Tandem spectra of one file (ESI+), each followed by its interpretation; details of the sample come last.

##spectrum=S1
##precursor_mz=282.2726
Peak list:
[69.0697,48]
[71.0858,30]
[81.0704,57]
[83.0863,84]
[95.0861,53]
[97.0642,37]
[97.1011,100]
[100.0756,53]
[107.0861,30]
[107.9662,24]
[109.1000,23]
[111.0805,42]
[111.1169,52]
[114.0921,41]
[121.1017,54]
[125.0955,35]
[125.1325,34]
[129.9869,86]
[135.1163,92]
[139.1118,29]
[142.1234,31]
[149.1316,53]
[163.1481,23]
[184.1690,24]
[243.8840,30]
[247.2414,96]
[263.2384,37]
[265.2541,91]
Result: Formula: undetermined. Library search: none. RT 730 s.

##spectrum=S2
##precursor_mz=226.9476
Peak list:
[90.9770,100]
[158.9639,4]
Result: Likely inorganic or metal-containing ion. RT 731 s.

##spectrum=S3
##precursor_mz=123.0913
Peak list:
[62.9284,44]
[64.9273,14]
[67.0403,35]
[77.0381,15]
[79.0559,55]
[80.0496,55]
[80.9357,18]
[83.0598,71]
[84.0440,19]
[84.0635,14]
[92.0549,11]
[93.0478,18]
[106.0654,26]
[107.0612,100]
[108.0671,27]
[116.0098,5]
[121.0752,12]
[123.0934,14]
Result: Likely formula C7H10N2 ([M+H]+, ion C7H11N2+). RT 733 s.

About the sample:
This injection: run type: blank
Dataset: 20200311 Pseudomonas psychrophila sp JB418 MS2
